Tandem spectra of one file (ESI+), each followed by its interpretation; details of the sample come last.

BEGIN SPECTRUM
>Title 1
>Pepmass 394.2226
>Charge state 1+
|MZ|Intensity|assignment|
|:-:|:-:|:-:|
|80.948|7||
|91.891|16||
|107.086|8|C8H11+|
|109.101|7|C8H13+|
|127.076|10|C7H11O2+|
|181.086|18|C10H13O3+|
|195.102|8|C11H15O3+ loss of C10H17NO3|
|197.081|100|C10H13O4+ loss of C11H19NO2|
|198.084|11||
|209.081|8|C11H13O4+ loss of C10H19NO2|
|231.102|10|C14H15O3+ loss of C7H17NO3|
|235.096|9|C13H15O4+ loss of C8H17NO2|
|352.148|7||
|359.185|12|C21H27O5+ loss of H2O + NH3|
END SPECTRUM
Best ion formula, uncertain: C21H32NO6+. Estimated probability 0.79. Retention time: 5.1 min.

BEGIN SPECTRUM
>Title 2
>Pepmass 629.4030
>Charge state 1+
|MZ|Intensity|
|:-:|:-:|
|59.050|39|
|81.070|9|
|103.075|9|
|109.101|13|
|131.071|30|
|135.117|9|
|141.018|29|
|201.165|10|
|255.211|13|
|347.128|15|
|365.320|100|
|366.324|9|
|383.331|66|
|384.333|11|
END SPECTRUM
By mass alone: 141.018 C6H5O4+, 135.117 C10H15+, 131.071 C6H11O3+, 109.101 C8H13+, 103.075 C5H11O2+, 81.070 C6H9+, 59.050 C3H7O+. Retention time: 4.5 min.

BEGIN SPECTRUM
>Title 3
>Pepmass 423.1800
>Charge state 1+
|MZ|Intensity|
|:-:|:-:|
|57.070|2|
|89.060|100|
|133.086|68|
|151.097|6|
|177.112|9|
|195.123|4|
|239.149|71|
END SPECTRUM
Candidate ion formulas, none certain: C25H27O6+ (score 0.86, explains 97%); C17H31N2O8S+ (score 0.13, explains 97%). If right, neutral C25H26O6, [M+H]+. By mass alone: 151.097 C6H15O4+, 133.086 C6H13O3+, 89.060 C4H9O2+. Possible markers: 133.086 (polyethylene glycol unit), 89.060 (polyethylene glycol unit). Retention time: 5.9 min.

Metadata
Organism: Homo sapiens
Instrument: Q Exactive
Study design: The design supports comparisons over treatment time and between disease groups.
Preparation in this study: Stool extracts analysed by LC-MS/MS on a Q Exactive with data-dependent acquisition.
Clinical group: inflammatory bowel disease
Material: feces
Time: week 3
Dataset: Untargeted Metabolomics Samples UCSD
Accession: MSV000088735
